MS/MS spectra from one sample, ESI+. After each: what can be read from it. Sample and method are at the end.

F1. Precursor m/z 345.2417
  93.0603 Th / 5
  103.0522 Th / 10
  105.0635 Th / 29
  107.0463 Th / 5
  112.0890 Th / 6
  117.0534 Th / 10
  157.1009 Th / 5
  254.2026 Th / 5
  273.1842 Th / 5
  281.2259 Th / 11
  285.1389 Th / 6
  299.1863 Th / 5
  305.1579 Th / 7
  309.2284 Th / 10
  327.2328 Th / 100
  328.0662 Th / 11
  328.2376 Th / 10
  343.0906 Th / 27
Best ion formula, uncertain: C22H33O3+. Retention 882 s.
Fragment ions: m/z 103.0522 C8H7+; m/z 117.0534 C5H9O3+; m/z 157.1009 C12H13+ (loss of C10H20O3); m/z 273.1842 C18H25O2+ (loss of C4H8O); m/z 281.2259 C21H29+ (loss of CH2O2 + H2O); m/z 327.2328 C22H31O2+ (loss of H2O)
Ranked candidates for C22H32O3 [M+H]+: Medrysone, CC(=O)C1CCC2C3CC(C)C4=CC(=O)CCC4(C)C3C(O)CC12C, p=9%; CCC1CC2C3CCC4=CC(=O)CCC4C3CCC2(C)C1C(=O)CO, p=5%; not listed, p=86%

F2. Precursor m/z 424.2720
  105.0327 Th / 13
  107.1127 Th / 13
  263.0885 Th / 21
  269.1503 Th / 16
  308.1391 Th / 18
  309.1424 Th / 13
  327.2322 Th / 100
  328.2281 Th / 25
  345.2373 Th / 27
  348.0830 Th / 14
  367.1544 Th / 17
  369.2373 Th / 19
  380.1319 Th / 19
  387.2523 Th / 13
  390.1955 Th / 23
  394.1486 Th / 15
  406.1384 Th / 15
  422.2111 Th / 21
No confident formula. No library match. Retention 885 s.

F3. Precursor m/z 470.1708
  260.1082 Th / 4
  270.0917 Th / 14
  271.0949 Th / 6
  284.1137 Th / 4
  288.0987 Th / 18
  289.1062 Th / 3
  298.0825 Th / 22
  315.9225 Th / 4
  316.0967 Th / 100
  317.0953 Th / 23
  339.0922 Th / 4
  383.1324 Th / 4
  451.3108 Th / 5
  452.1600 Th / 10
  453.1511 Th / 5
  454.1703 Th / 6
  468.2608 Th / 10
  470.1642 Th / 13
Neutral losses: H2O to 452.1600. Formula candidates: C25H29NO6P+, score 0.24. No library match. Retention 887 s.

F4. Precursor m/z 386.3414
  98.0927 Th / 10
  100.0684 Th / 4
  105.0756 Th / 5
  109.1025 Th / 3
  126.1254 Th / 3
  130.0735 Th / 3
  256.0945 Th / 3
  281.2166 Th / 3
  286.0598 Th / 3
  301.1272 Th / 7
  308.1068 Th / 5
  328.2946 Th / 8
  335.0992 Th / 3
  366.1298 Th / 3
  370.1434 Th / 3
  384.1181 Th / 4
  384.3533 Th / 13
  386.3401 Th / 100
Fragments with one fitting formula: 126.1254 C8H16N+, 109.1025 C8H13+. No confident formula. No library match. Retention 888 s.

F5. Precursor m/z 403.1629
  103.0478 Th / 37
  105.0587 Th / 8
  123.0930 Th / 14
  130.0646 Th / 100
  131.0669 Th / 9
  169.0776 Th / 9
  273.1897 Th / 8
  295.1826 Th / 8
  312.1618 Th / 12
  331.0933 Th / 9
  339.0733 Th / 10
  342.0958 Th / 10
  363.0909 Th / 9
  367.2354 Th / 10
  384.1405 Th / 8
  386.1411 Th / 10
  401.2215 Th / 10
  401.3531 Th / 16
Fragments with one fitting formula: 123.0930 C7H11N2+. No confident formula. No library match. Retention 892 s.

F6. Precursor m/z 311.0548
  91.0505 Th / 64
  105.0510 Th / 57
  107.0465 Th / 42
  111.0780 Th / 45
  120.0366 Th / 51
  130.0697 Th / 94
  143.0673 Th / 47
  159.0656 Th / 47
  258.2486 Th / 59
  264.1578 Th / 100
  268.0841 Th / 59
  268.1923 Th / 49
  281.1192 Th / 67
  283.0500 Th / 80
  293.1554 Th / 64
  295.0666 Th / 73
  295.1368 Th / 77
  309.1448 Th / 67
Best ion formula, uncertain: C17H11O6+. This ion alone may not settle the call. Much of the strong signal is not assigned to this ion. Retention 904 s.

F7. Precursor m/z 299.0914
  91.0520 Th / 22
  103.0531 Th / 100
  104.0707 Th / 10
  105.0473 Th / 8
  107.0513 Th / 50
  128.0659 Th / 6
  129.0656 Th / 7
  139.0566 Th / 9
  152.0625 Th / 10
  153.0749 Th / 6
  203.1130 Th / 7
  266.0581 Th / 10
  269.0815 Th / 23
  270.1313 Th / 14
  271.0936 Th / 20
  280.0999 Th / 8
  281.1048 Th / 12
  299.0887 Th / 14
Best ion formula, uncertain: C17H15O5+. Retention 906 s.
Fragment ions: m/z 91.0520 C7H7+; m/z 103.0531 C8H7+ (loss of C9H8O5); m/z 269.0815 C16H13O4+ (loss of CH2O); m/z 271.0936 C16H15O4+ (loss of CO); m/z 299.0887 C17H15O5+ (precursor)

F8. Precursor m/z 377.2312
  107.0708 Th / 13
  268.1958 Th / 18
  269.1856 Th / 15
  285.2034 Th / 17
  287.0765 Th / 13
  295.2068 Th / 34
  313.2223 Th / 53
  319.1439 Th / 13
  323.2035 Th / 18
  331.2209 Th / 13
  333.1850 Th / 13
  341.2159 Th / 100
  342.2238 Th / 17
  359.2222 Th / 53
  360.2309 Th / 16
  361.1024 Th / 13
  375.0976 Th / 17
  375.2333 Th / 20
Best ion formula, uncertain: C22H33O5+. Much of the strong signal is not assigned to this ion. Retention 908 s.

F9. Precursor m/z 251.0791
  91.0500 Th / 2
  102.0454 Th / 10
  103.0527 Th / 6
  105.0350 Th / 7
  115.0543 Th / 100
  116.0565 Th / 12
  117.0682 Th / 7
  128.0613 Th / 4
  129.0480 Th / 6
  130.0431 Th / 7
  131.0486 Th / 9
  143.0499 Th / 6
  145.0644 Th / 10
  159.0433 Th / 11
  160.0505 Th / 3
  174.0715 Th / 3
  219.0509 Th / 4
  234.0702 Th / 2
Best ion formula, uncertain: C13H12N2NaO2+. Retention 914 s.
Fragment ions: m/z 115.0543 C9H7+ (loss of C4H5N2NaO2); m/z 131.0486 C9H7O+ (loss of C4H5N2NaO); m/z 143.0499 C10H7O+ (loss of C3H5N2NaO); m/z 145.0644 C10H9O+ (loss of C3H3N2NaO); m/z 159.0433 C10H7O2+ (loss of C3H5N2Na)

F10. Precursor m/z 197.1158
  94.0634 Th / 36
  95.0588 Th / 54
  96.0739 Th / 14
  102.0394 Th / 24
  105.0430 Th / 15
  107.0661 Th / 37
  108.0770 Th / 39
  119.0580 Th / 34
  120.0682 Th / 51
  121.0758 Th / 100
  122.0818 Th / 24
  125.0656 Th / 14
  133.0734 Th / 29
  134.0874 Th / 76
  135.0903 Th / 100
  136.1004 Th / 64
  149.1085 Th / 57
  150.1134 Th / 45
No confident formula. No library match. Retention 916 s.

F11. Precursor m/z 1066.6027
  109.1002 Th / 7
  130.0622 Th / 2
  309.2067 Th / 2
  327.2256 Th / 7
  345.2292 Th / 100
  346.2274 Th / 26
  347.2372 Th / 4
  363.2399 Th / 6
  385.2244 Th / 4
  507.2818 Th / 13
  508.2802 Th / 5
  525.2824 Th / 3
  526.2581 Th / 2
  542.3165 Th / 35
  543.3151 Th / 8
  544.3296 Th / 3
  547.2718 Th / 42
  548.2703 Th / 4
Likely formula C24H44O12 ([2M+NH4]+, ion C48H92NO24+). This ion alone may not settle the call. Retention 916 s.
Fragment ions: m/z 109.1002 C8H13+; m/z 508.2802 C34H38NO3+

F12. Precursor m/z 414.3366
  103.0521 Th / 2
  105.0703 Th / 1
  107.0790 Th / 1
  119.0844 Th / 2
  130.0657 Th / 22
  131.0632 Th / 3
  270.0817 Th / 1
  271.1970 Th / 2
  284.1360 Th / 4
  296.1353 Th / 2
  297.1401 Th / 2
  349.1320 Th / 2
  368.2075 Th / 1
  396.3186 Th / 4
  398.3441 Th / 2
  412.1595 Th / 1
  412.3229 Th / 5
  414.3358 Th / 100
Best ion formula, uncertain: C27H44NO2+. Retention 918 s.
Fragment ions: m/z 103.0521 C8H7+; m/z 105.0703 C8H9+; m/z 119.0844 C9H11+; m/z 130.0657 C9H8N+; m/z 414.3358 C27H44NO2+ (precursor)

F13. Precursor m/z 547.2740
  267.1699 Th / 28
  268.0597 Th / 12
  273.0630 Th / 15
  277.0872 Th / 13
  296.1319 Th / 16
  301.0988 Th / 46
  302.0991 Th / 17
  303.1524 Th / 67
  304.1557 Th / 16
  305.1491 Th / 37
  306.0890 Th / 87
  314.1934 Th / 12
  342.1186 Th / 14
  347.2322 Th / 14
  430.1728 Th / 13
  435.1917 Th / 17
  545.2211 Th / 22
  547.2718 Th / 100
Ion formula C24H44NaO12+; adduct and structure open. This ion alone may not settle the call. Retention 919 s.

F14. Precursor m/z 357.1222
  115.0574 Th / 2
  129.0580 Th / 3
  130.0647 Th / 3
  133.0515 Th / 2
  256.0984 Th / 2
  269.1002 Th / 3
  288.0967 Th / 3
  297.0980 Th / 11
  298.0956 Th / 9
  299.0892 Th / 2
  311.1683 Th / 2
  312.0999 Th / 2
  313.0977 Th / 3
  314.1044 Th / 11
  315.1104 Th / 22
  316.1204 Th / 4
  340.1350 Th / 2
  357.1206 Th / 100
Neutral losses: C2H2O to 315.1104, C2H4O2 to 297.0980. Formula candidates: C22H17N2O3+, score 0.21; C15H22N2O6P+, score 0.16. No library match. Retention 923 s.

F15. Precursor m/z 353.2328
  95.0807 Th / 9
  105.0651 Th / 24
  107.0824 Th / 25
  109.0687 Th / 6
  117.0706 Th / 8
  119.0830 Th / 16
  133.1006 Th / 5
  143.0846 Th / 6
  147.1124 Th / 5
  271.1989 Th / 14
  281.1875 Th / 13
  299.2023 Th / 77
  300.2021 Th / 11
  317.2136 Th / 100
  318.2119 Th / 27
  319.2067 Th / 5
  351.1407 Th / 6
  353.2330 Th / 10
Likely formula C20H32O5 ([M+H]+, ion C20H33O5+). Retention 924 s.

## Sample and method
Source: Bacteria (unidentified marine isolate)
Acquired on: micrOTOF-Q II
Sample metadata: material: bacterial culture extract; extract: ethyl acetate; medium: A1 liquid medium; method: C18 reverse phase, ESI positive, micrOTOF-Q II; insecticidal activity class: C
Project: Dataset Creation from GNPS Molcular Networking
Tags: Marine, Bacteria
